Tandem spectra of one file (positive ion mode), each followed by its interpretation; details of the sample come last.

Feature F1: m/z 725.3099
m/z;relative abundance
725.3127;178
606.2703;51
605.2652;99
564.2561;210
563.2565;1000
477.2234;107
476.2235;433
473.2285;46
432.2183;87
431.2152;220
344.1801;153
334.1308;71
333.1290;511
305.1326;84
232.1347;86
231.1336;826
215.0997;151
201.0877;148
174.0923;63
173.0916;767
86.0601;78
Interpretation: Best ion formula, uncertain: C29H49N4O17+. Elutes at 0.4 min.
Fragment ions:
86.0601 C4H8NO+
173.0916 C7H13N2O3+
201.0877 C11H11N3O+•
231.1336 C10H19N2O4+
333.1290 C13H21N2O8+
344.1801 C15H26N3O6+
431.2152 C20H33NO9+•
473.2285 C18H37N2O12+
476.2235 C20H34N3O10+
477.2234 C17H37N2O13+
563.2565 C28H39N2O10+ (loss of CH10N2O7)
564.2561 C20H42N3O15+ (loss of C9H7NO2)
725.3127 precursor

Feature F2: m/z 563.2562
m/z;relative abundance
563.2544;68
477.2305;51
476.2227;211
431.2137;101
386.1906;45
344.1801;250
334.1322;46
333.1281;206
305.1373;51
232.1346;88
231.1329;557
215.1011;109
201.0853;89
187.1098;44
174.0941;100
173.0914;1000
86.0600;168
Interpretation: Best ion formula, uncertain: C23H39N4O12+. Likely class: Carboxylic acids and derivatives. Elutes at 0.5 min.
Fragment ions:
86.0600 C4H8NO+
173.0914 C7H13N2O3+
187.1098 C13H15O+
201.0853 C8H13N2O4+
215.1011 C9H15N2O4+
231.1329 C10H19N2O4+
333.1281 C13H21N2O8+
344.1801 C15H26N3O6+
386.1906 C17H28N3O7+ (loss of C6H11NO5)
431.2137 C18H31N4O8+ (loss of C5H8O4)
476.2227 C20H34N3O10+ (loss of C3H5NO2)
563.2544 precursor

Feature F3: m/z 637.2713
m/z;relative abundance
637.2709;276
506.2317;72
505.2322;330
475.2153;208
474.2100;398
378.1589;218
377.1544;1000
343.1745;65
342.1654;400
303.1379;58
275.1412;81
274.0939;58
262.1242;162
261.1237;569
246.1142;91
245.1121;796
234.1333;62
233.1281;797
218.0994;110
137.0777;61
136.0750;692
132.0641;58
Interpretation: C29H41N4O12+; most likely C29H40N4O12 as [M+H]+. No structure assigned. Likely class: Carboxylic acids and derivatives. Elutes at 0.5 min.
Fragment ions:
132.0641 C5H10NO3+
136.0750 C8H10NO+
233.1281 C13H17N2O2+
245.1121 C10H17N2O5+
261.1237 C17H15N3+•
275.1412 C20H19O+
377.1544 C15H25N2O9+
474.2100 C25H32NO8+ (loss of C4H9N3O4)
475.2153 C23H31N4O7+ (loss of C6H10O5)
506.2317 C21H36N3O11+ (loss of C8H5NO)
637.2709 precursor

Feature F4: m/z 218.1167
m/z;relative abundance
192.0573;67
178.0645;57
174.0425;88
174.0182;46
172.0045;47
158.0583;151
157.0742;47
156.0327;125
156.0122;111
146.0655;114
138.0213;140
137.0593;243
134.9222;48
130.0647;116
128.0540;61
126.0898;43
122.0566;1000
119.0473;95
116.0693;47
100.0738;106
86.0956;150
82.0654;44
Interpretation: Fragments with one fitting formula: 130.0647 C9H8N+, 86.0956 C5H12N+. No confident formula. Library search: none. Elutes at 0.6 min.

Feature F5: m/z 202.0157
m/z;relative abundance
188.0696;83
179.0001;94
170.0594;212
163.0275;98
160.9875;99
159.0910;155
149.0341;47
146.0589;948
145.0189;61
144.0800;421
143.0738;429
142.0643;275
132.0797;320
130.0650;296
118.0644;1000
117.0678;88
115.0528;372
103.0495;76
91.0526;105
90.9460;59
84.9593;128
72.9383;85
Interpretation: No confident formula. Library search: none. Elutes at 1.5 min.

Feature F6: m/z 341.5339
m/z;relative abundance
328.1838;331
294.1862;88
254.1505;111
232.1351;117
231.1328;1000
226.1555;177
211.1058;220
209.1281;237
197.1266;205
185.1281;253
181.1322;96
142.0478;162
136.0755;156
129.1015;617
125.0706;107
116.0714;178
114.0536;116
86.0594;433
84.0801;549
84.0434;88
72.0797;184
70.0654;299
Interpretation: Fragments with one fitting formula: 136.0755 C8H10NO+, 125.0706 C6H9N2O+, 114.0536 C5H8NO2+, 86.0594 C4H8NO+, 84.0801 C5H10N+, 84.0434 C4H6NO+, 72.0797 C4H10N+, 70.0654 C4H8N+. No confident formula. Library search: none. Elutes at 2.5 min.

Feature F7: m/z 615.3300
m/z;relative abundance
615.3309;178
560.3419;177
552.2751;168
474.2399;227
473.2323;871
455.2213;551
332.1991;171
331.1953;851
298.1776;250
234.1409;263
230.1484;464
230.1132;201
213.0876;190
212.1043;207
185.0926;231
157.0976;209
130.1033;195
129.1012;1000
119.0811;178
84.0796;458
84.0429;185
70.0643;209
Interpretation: Fragments with one fitting formula: 84.0796 C5H10N+, 70.0643 C4H8N+. No confident formula. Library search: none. Elutes at 2.7 min.

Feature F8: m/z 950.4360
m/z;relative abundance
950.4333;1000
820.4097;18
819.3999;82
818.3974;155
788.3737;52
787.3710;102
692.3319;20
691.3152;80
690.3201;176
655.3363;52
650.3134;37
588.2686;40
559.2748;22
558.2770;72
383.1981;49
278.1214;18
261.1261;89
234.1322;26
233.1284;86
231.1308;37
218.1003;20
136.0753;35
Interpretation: Fragments with one fitting formula: 136.0753 C8H10NO+. No confident formula. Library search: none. Elutes at 2.7 min.

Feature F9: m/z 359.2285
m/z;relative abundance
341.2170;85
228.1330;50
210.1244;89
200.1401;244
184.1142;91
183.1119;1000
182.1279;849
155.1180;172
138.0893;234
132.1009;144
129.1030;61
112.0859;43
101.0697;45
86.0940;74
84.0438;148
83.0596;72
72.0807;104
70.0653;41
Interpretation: Tentatively Gln-Val-Leu, CC(C)CC(NC(=O)C(NC(=O)C(N)CCC(N)=O)C(C)C)C(=O)O or a related isomer (C16H30N4O5, [M+H]+). Elutes at 2.7 min.
Chance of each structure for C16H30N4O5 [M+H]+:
Gln-Val-Leu, CC(C)CC(NC(=O)C(NC(=O)C(N)CCC(N)=O)C(C)C)C(=O)O (37%)
Gln-Val-Ile, CCC(C)C(NC(=O)C(NC(=O)C(N)CCC(N)=O)C(C)C)C(=O)O (11%)
other (52%)
Fragment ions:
70.0653 C4H8N+
72.0807 C4H10N+
83.0596 C4H7N2+
84.0438 C4H6NO+
101.0697 C4H9N2O+
112.0859 C5H10N3+
132.1009 C6H14NO2+
138.0893 C6H10N4+•
155.1180 C8H15N2O+
182.1279 C9H16N3O+ (loss of C7H15NO4)
183.1119 C9H15N2O2+ (loss of C7H16N2O3)
228.1330 C10H18N3O3+ (loss of C6H13NO2)
341.2170 C16H29N4O4+ (loss of H2O)

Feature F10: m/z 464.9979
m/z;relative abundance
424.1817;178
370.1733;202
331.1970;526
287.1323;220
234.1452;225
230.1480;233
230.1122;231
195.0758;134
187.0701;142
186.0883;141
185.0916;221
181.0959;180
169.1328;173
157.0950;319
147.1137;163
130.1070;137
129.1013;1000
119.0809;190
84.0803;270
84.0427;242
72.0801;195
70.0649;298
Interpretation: Fragments with one fitting formula: 84.0803 C5H10N+, 72.0801 C4H10N+, 70.0649 C4H8N+. No confident formula. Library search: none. Elutes at 2.8 min.

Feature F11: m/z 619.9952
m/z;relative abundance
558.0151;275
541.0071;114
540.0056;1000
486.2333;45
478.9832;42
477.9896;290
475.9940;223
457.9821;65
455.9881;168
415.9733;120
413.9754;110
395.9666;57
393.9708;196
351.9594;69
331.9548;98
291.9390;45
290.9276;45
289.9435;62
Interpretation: Reads as inorganic or metal-containing ion. Elutes at 2.8 min.

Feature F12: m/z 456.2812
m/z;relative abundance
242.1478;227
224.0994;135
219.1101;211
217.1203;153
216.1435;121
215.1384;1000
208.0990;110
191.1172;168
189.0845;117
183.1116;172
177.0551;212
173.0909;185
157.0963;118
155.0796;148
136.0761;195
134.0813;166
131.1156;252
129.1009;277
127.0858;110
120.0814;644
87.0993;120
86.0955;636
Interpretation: Fragments with one fitting formula: 173.0909 C7H13N2O3+, 134.0813 C5H12NO3+, 86.0955 C5H12N+. No confident formula. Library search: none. Elutes at 2.8 min.

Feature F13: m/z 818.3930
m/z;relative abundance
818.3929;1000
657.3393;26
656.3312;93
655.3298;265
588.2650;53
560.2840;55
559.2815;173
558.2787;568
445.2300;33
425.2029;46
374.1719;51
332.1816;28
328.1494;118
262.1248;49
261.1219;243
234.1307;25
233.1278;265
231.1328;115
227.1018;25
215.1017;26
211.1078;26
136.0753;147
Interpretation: Best ion formula, uncertain: C38H56N7O13+. Elutes at 2.9 min.
Fragment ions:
136.0753 C8H10NO+
211.1078 C10H15N2O3+
233.1278 C13H17N2O2+
261.1219 C14H17N2O3+
818.3929 precursor

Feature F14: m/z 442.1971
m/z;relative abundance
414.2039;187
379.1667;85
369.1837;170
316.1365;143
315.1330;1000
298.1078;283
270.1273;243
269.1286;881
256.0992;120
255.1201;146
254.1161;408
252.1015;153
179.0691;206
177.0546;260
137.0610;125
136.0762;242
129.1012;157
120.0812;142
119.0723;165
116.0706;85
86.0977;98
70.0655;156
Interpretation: C23H28N3O6+; most likely C23H27N3O6 as [M+H]+. No structure assigned. Likely class: Carboxylic acids and derivatives. This scan alone may not settle the call. Elutes at 2.9 min.
Chance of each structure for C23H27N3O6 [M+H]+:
CC(C)C1NC(=O)C(N)Cc2ccc(O)c(c2)Oc2ccc(cc2)CC(C(=O)O)NC1=O (in silico) (14%)
other (86%)
Fragment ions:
70.0655 C4H8N+
116.0706 C5H10NO2+
119.0723 C8H9N+•
129.1012 C6H13N2O+
177.0546 C10H9O3+
179.0691 C10H11O3+
252.1015 C16H14NO2+ (loss of C7H14N2O4)
254.1161 C16H16NO2+ (loss of C7H12N2O4)
269.1286 C16H17N2O2+ (loss of C7H11NO4)
270.1273 C20H16N+ (loss of C3H12N2O6)
298.1078 C20H14N2O+•
315.1330 C17H19N2O4+ (loss of C6H9NO2)

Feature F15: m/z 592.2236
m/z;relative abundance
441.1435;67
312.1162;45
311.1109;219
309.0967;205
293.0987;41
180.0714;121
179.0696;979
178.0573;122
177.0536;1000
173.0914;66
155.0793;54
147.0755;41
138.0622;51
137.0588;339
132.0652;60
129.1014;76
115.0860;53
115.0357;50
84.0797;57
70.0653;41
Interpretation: Fragments with one fitting formula: 132.0652 C5H10NO3+, 115.0860 C5H11N2O+, 84.0797 C5H10N+. No confident formula. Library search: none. Elutes at 2.9 min.

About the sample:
Organism: Acinonyx jubatus
Mass spectrometer: maXis
Treatment: original diet (Special Beef)
Method: C18 positive ESI maXis
Health: unhealthy
Material: feces
Data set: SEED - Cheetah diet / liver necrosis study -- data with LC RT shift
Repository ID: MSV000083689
